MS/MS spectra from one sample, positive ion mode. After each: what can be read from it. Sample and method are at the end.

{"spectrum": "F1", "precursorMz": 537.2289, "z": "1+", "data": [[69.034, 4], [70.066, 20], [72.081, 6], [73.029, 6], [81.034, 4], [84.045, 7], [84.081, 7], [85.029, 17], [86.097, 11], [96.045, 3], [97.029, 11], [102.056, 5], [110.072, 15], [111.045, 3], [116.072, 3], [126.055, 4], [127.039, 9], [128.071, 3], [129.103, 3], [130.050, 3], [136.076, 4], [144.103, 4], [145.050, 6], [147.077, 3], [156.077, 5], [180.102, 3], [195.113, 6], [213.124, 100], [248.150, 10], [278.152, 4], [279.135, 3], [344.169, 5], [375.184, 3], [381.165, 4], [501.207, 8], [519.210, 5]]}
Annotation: Neutral losses: C12H20O10 to 213.124. Low-mass fragments fit 127.039 C6H7O3+, 110.072 C5H8N3+, 102.056 C4H8NO2+, 97.029 C5H5O2+, 86.097 C5H12N+, 85.029 C4H5O2+, 84.081 C5H10N+, 84.045 C4H6NO+, 73.029 C3H5O2+, 72.081 C4H10N+, 70.066 C4H8N+. No formula scored well. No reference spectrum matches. It comes off at 334 s.

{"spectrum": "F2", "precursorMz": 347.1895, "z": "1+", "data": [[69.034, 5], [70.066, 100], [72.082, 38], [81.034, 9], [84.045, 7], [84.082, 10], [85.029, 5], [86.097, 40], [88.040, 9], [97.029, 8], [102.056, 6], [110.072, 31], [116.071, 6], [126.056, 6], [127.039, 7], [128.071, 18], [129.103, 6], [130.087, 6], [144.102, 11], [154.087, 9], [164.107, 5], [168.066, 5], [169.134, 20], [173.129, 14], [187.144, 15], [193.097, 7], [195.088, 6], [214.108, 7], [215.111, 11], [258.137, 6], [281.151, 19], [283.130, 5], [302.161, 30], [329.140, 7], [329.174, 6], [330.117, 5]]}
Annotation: Low-mass fragments fit 169.134 C9H17N2O+, 144.102 C7H14NO2+, 130.087 C6H12NO2+, 129.103 C6H13N2O+, 128.071 C6H10NO2+, 127.039 C6H7O3+, 126.056 C6H8NO2+, 116.071 C5H10NO2+, 110.072 C5H8N3+, 97.029 C5H5O2+, 88.040 C3H6NO2+, 86.097 C5H12N+, 85.029 C4H5O2+, 84.082 C5H10N+, 84.045 C4H6NO+, 81.034 C5H5O+, 72.082 C4H10N+, 70.066 C4H8N+, 69.034 C4H5O+. No formula scored well. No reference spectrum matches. It comes off at 332 s.

{"spectrum": "F3", "precursorMz": 263.1388, "z": "1+", "data": [[69.034, 4, "C4H5O+"], [70.066, 2, "C4H8N+"], [72.082, 2, "C4H10N+"], [81.034, 2, "C5H5O+"], [85.029, 4, "C4H5O2+"], [86.097, 6, "C5H12N+"], [91.055, 3, "C7H7+"], [96.045, 3, "C5H6NO+"], [97.029, 3, "C5H5O2+"], [99.045, 2, "C5H7O2+"], [105.071, 3, "C8H9+"], [110.072, 5], [120.081, 12, "C8H10N+"], [121.065, 4, "C8H9O+"], [123.092, 1, "C7H11N2+"], [127.040, 4, "C6H7O3+"], [130.066, 1, "C9H8N+"], [132.081, 19, "C9H10N+"], [134.097, 3, "C9H12N+"], [136.076, 4, "C8H10NO+"], [140.107, 4, "C8H14NO+"], [144.081, 8, "C10H10N+"], [144.101, 2], [156.077, 14], [162.092, 6, "C10H12NO+"], [164.107, 2, "C10H14NO+"], [165.103, 2, "C9H13N2O+"], [168.102, 2, "C9H14NO2+"], [174.092, 2, "C11H12NO+"], [186.092, 2, "C12H12NO+"], [204.103, 3, "C12H14NO2+"], [228.103, 2, "C14H14NO2+"], [245.094, 2], [245.128, 2], [246.113, 5], [263.139, 100, "C14H19N2O3+ (precursor)"]]}
Annotation: Ion C14H19N2O3+, likely [M+H]+ of C14H18N2O3; structure open. Estimated probability 0.80. It comes off at 333 s.

{"spectrum": "F4", "precursorMz": 127.0391, "z": "1+", "data": [[53.039, 3, "C4H5+"], [55.019, 5, "C3H3O+"], [56.050, 2], [57.034, 1, "C3H5O+"], [69.034, 1], [71.050, 7, "C4H7O+"], [81.034, 10, "C5H5O+"], [82.030, 1], [82.066, 4], [84.045, 10], [85.029, 1], [99.045, 3, "C5H7O2+"], [100.076, 2], [109.029, 28, "C6H5O2+"], [109.040, 8], [110.024, 31], [110.060, 1], [127.040, 100, "C6H7O3+ (precursor)"]]}
Annotation: The ion is C6H7O3+. Estimated probability 0.96. It comes off at 332 s.

{"spectrum": "F5", "precursorMz": 652.2433, "z": "1+", "data": [[57.034, 5, "C3H5O+"], [69.034, 6, "C4H5O+"], [70.066, 23, "C4H8N+"], [72.081, 6, "C4H10N+"], [73.029, 6, "C3H5O2+"], [81.034, 4], [84.045, 8, "C4H6NO+"], [84.081, 8, "C5H10N+"], [85.029, 22, "C4H5O2+"], [97.029, 15, "C5H5O2+"], [102.055, 7, "C4H8NO2+"], [109.029, 5, "C6H5O2+"], [110.072, 28], [115.039, 6, "C5H7O3+"], [120.081, 8, "C8H10N+"], [127.040, 12, "C6H7O3+"], [128.071, 4, "C6H10NO2+"], [130.050, 6, "C5H8NO3+"], [138.055, 7, "C7H8NO2+"], [145.050, 10, "C6H9O4+"], [154.087, 4, "C8H12NO2+"], [156.077, 4], [166.087, 18, "C9H12NO2+"], [173.092, 4], [178.086, 10, "C10H12NO2+"], [187.073, 4], [213.099, 8, "C7H17O7+"], [244.098, 18, "C14H14NO3+"], [264.124, 19, "C14H18NO4+"], [282.134, 4], [283.131, 5], [292.119, 49, "C15H18NO5+"], [310.130, 100, "C15H20NO6+"], [454.171, 6, "C21H28NO10+"], [472.179, 6], [652.246, 13, "C27H42NO17+ (precursor)"]]}
Annotation: Tentative composition C27H42NO17+. Estimated probability 0.54. It comes off at 331 s.

{"spectrum": "F6", "precursorMz": 239.1751, "z": "1+", "data": [[57.071, 4, "C4H9+"], [70.066, 2, "C4H8N+"], [73.029, 1, "C3H5O2+"], [84.045, 1], [84.082, 1], [86.097, 1], [89.060, 1], [96.045, 1, "C5H6NO+"], [110.072, 6], [123.092, 2, "C7H11N2+"], [128.071, 1, "C6H10NO2+"], [135.092, 1], [136.076, 1, "C8H10NO+"], [151.087, 1, "C8H11N2O+"], [156.077, 12], [161.071, 1], [164.071, 1], [165.075, 1], [165.103, 5, "C9H13N2O+"], [169.036, 1], [179.082, 2], [179.119, 1], [179.155, 3, "C11H19N2+"], [183.113, 24, "C9H15N2O2+"], [193.069, 3], [193.098, 3], [194.081, 2], [194.129, 1], [197.093, 2], [204.066, 1], [211.108, 5], [221.098, 3], [221.129, 1], [222.075, 3], [222.114, 1], [239.176, 100, "C13H23N2O2+ (precursor)"]]}
Annotation: Tentative composition C13H23N2O2+. This ion alone may not settle the call. Estimated probability 0.81. It comes off at 331 s.

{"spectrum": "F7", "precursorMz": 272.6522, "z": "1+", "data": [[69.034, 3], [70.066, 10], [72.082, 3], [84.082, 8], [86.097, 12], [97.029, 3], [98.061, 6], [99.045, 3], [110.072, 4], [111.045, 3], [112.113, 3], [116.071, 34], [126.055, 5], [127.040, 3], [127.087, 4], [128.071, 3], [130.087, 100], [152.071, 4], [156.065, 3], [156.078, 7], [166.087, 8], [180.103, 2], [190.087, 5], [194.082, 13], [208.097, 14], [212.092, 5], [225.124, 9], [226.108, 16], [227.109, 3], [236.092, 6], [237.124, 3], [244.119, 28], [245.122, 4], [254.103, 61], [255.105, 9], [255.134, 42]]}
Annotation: Low-mass fragments fit 70.066 C4H8N+. No formula scored well. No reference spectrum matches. It comes off at 332 s.

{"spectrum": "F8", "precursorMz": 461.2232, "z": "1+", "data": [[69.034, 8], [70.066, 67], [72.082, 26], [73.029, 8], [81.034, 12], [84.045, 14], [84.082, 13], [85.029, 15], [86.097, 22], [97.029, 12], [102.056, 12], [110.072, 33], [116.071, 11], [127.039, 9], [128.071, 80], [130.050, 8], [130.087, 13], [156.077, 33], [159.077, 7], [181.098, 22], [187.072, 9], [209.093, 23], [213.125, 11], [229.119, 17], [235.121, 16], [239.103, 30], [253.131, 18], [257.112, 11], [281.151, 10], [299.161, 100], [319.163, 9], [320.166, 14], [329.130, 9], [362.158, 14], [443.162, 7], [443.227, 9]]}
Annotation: Low-mass fragments fit 159.077 C6H11N2O3+, 156.077 C6H10N3O2+, 130.087 C6H12NO2+, 130.050 C5H8NO3+, 128.071 C6H10NO2+, 127.039 C6H7O3+, 116.071 C5H10NO2+, 110.072 C5H8N3+, 102.056 C4H8NO2+, 97.029 C5H5O2+, 86.097 C5H12N+, 85.029 C4H5O2+, 84.082 C5H10N+, 84.045 C4H6NO+, 73.029 C3H5O2+, 72.082 C4H10N+, 70.066 C4H8N+. No formula scored well. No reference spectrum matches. It comes off at 330 s.

{"spectrum": "F9", "precursorMz": 268.1542, "z": "1+", "data": [[67.036, 1], [70.066, 8, "C4H8N+"], [81.034, 2, "C5H5O+"], [84.082, 2, "C5H10N+"], [86.097, 2, "C5H12N+"], [96.081, 1, "C6H10N+"], [97.029, 1, "C5H5O2+"], [98.061, 3, "C5H8NO+"], [107.050, 4, "C7H7O+"], [110.072, 1], [111.092, 2], [112.076, 2, "C6H10NO+"], [114.056, 1, "C5H8NO2+"], [114.092, 33, "C6H12NO+"], [116.071, 1, "C5H10NO2+"], [126.056, 1, "C6H8NO2+"], [137.060, 2, "C8H9O2+"], [142.086, 1], [144.066, 2, "C6H10NO3+"], [152.057, 2], [156.077, 3], [177.091, 2, "C11H13O2+"], [180.066, 2, "C9H10NO3+"], [197.092, 5], [204.066, 2], [204.101, 2], [208.096, 1], [211.108, 33], [222.077, 2], [222.113, 4, "C12H16NO3+"], [223.109, 2], [250.072, 2], [250.108, 9], [250.144, 4, "C14H20NO3+"], [251.104, 2], [268.157, 100, "C14H22NO4+ (precursor)"]]}
Annotation: Ion C14H22NO4+, likely [M+H]+ of C14H21NO4; structure open. Estimated probability 0.90. It comes off at 334 s.

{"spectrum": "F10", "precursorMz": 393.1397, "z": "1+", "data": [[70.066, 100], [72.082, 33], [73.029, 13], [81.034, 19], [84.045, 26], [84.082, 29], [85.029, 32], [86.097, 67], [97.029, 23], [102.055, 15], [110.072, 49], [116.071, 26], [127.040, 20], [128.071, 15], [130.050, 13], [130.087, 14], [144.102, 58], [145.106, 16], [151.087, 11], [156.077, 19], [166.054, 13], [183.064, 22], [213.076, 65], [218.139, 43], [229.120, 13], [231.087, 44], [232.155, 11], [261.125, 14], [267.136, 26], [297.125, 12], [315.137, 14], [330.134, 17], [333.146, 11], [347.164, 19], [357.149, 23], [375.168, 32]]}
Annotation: Neutral losses: C6H10O5 to 231.087. Low-mass fragments fit 156.077 C6H10N3O2+, 144.102 C7H14NO2+, 130.087 C6H12NO2+, 130.050 C5H8NO3+, 128.071 C6H10NO2+, 127.040 C6H7O3+, 116.071 C5H10NO2+, 110.072 C5H8N3+, 102.055 C4H8NO2+, 97.029 C5H5O2+, 86.097 C5H12N+, 85.029 C4H5O2+, 84.082 C5H10N+, 84.045 C4H6NO+, 81.034 C5H5O+, 73.029 C3H5O2+, 72.082 C4H10N+, 70.066 C4H8N+. No formula scored well. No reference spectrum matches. It comes off at 331 s.

{"spectrum": "F11", "precursorMz": 295.1650, "z": "1+", "data": [[70.066, 23, "C4H8N+"], [72.082, 4], [73.029, 2], [81.034, 3], [84.082, 5, "C5H10N+"], [86.097, 3], [88.040, 2], [96.045, 4, "C5H6NO+"], [97.029, 2], [110.072, 12], [116.071, 3], [125.071, 2], [130.087, 4], [150.092, 100, "C9H12NO+"], [151.096, 3], [152.057, 4], [154.086, 2], [166.062, 4], [167.082, 2], [178.061, 44], [181.097, 3], [188.107, 3], [189.111, 9], [196.097, 12, "C10H14NO3+"], [209.129, 31, "C11H17N2O2+"], [220.109, 5], [221.140, 37], [231.116, 7], [232.109, 3], [249.135, 31], [249.161, 18, "C14H21N2O2+"], [277.082, 2], [277.126, 10], [278.111, 7], [278.184, 4], [295.166, 58, "C15H23N2O4+ (precursor)"]]}
Annotation: Tentative composition C15H23N2O4+. Likely class: Carboxylic acids and derivatives. May be an in-source fragment. Estimated probability 0.81. It comes off at 331 s.

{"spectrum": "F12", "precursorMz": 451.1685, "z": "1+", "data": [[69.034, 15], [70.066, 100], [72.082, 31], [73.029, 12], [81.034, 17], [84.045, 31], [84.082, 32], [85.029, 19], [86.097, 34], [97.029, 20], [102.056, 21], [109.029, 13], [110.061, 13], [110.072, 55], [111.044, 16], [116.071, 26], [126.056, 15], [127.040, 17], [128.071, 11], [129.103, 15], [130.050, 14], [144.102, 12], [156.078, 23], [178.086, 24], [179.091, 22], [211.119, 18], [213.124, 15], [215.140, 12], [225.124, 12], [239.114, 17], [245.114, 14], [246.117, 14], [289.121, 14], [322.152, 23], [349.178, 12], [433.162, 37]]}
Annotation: Low-mass fragments fit 130.050 C5H8NO3+, 129.103 C6H13N2O+, 128.071 C6H10NO2+, 127.040 C6H7O3+, 126.056 C6H8NO2+, 116.071 C5H10NO2+, 111.044 C6H7O2+, 110.072 C5H8N3+, 110.061 C6H8NO+, 109.029 C6H5O2+, 102.056 C4H8NO2+, 97.029 C5H5O2+, 86.097 C5H12N+, 85.029 C4H5O2+, 84.082 C5H10N+, 81.034 C5H5O+, 73.029 C3H5O2+, 72.082 C4H10N+, 70.066 C4H8N+, 69.034 C4H5O+. No formula scored well. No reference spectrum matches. It comes off at 330 s.

{"spectrum": "F13", "precursorMz": 445.2284, "z": "1+", "data": [[70.066, 32, "C4H8N+"], [72.082, 8, "C4H10N+"], [73.029, 4], [74.061, 4], [81.034, 5, "C5H5O+"], [84.045, 10, "C4H6NO+"], [84.082, 7, "C5H10N+"], [85.029, 5, "C4H5O2+"], [86.097, 12, "C5H12N+"], [97.029, 5, "C5H5O2+"], [102.056, 7, "C4H8NO2+"], [110.072, 100, "C5H8N3+"], [111.075, 6], [116.071, 10, "C5H10NO2+"], [129.103, 3], [130.050, 4], [136.076, 4, "C8H10NO+"], [144.102, 4], [156.077, 4, "C6H10N3O2+"], [173.093, 6, "C7H13N2O3+"], [182.081, 9, "C9H12NO3+"], [192.065, 6], [203.103, 17, "C8H15N2O4+"], [213.100, 16, "C10H15NO4+•"], [220.145, 4, "C12H18N3O+"], [227.104, 4], [249.100, 4], [252.110, 4], [265.118, 5], [280.105, 9], [283.131, 8, "C13H19N2O5+"], [361.140, 13], [378.143, 6], [391.151, 4], [427.173, 8], [445.223, 9]]}
Annotation: Ion C19H33N4O8+, likely [M+H]+ of C19H32N4O8; structure open. This scan alone may not settle the call. Estimated probability 0.77. It comes off at 332 s.

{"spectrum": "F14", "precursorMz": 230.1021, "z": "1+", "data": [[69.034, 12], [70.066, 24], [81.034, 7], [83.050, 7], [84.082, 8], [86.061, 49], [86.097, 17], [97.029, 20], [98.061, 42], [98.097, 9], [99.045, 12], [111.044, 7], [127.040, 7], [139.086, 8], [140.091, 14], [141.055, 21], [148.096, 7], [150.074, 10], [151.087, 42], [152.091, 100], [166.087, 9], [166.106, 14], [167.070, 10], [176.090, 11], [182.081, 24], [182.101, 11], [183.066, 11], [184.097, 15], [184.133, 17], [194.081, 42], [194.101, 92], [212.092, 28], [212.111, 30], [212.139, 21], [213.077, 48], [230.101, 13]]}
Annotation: The ion is C10H16NO5+. This scan alone may not settle the call. It comes off at 333 s.

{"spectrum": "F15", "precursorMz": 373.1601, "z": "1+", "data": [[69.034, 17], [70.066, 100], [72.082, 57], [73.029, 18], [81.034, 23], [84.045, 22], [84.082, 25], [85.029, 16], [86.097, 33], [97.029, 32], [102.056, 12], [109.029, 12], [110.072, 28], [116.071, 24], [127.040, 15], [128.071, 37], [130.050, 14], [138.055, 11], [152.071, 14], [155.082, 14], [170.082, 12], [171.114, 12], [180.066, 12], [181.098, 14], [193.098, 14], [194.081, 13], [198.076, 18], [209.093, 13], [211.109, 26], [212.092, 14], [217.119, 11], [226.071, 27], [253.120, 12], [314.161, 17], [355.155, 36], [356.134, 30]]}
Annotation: Neutral losses: NH3 to 356.134, C6H10O5 to 211.109, C6H12O6 to 193.098, C8H13NO5 to 170.082. Candidate ion formulas, none certain: C16H25N2O8+ (score 0.90, explains 77%); C15H22N6NaO4+ (score 0.09, explains 90%). Assuming C16H25N2O8+: fragments: 356.134 C16H22NO8+, 314.161 C15H24NO6+, 253.120 C12H17N2O4+, 217.119 C9H17N2O4+, 212.092 C10H14NO4+, 211.109 C10H15N2O3+, 209.093 C10H13N2O3+, 193.098 C10H13N2O2+, 181.098 C9H13N2O2+, 180.066 C9H10NO3+, 171.114 C8H15N2O2+, 170.082 C8H12NO3+, 155.082 C7H11N2O2+, 152.071 C8H10NO2+, 138.055 C7H8NO2+, 130.050 C5H8NO3+, 128.071 C6H10NO2+, 127.040 C6H7O3+, 116.071 C5H10NO2+, 109.029 C6H5O2+, 102.056 C4H8NO2+, 97.029 C5H5O2+, 86.097 C5H12N+, 85.029 C4H5O2+, 84.082 C5H10N+, 84.045 C4H6NO+, 81.034 C5H5O+, 73.029 C3H5O2+, 72.082 C4H10N+, 70.066 C4H8N+, 69.034 C4H5O+. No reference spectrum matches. It comes off at 332 s.

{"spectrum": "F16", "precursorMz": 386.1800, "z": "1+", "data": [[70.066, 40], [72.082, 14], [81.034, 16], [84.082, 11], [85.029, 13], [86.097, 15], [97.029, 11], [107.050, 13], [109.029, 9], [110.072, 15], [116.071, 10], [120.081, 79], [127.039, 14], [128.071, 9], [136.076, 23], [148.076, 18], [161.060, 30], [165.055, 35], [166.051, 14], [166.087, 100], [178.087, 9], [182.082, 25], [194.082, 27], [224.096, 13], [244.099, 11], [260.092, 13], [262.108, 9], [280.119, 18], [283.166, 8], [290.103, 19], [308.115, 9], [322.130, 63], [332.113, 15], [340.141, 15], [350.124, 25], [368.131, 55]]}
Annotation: Neutral losses: C2H6O to 340.141. Low-mass fragments fit 136.076 C8H10NO+, 128.071 C6H10NO2+, 127.039 C6H7O3+, 120.081 C8H10N+, 116.071 C5H10NO2+, 110.072 C5H8N3+, 109.029 C6H5O2+, 107.050 C7H7O+, 97.029 C5H5O2+, 86.097 C5H12N+, 85.029 C4H5O2+, 84.082 C5H10N+, 81.034 C5H5O+, 72.082 C4H10N+, 70.066 C4H8N+. Candidate ion formulas, none certain: C18H28NO8+ (score 0.48, explains 81%). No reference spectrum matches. It comes off at 333 s.

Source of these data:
Source given for the study: cereal vinegar sediment (food)
Acquired on: Q Exactive HF-X
Preparation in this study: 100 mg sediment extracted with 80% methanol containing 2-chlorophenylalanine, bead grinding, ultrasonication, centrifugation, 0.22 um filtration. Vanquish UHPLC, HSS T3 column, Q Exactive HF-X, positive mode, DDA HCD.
Sample: extract: 80% methanol; method: positive mode, HSS T3, Q Exactive HF-X; material: cereal vinegar sediment
Project: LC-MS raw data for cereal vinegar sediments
Keywords: cereal vinegar sediment, LC-MS
